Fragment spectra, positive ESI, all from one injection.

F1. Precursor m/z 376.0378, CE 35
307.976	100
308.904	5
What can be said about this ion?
Tentatively Prochloraz, CCCN(CCOc1c(Cl)cc(Cl)cc1Cl)C(=O)n1ccnc1 (C15H16Cl3N3O2, [M+H]+). A better scan would help confirm this. (p = 0.69). RT 40.5 min.
Chance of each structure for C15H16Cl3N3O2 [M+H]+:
Prochloraz, CCCN(CCOc1c(Cl)cc(Cl)cc1Cl)C(=O)n1ccnc1: 0.69
other: 0.31
Assigned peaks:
m/z 307.976 C10H9Cl3N3O2+

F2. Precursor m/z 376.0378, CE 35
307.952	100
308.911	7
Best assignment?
Ion formula probably C15H17Cl3N3O2+. A better scan would help confirm this. Much of the strong signal is not assigned to this ion. RT 40.4 min.

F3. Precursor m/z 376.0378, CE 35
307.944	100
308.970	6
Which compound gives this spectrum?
Ion formula probably C15H17Cl3N3O2+. A better scan would help confirm this. Much of the strong signal is not assigned to this ion. RT 40.5 min.

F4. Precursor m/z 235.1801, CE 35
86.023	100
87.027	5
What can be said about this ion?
Ion formula probably C14H23N2O+. Much of the strong signal is not assigned to this ion. RT 40.5 min.

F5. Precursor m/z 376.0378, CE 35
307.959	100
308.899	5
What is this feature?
Ion formula probably C15H17Cl3N3O2+. A better scan would help confirm this. Much of the strong signal is not assigned to this ion. RT 40.4 min.

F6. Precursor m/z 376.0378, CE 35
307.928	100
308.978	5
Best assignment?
Ion formula probably C15H17Cl3N3O2+. A better scan would help confirm this. Much of the strong signal is not assigned to this ion. RT 40.5 min.

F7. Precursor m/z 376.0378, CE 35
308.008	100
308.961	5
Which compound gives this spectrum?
Ion formula probably C15H17Cl3N3O2+. A better scan would help confirm this. Much of the strong signal is not assigned to this ion. RT 40.6 min.

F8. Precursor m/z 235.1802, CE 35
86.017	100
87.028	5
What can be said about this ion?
Ion formula probably C14H23N2O+. Much of the strong signal is not assigned to this ion. RT 40.6 min.

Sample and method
Study organism: Cucurbita maxima
Mass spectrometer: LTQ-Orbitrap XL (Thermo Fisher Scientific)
Run details: tissue: fruit; treatment: raw; isolate: KDRI2022_SE67_CM0001; organism: Cucurbita maxima
Data set: LC-MS analysis of boiled squash
Repository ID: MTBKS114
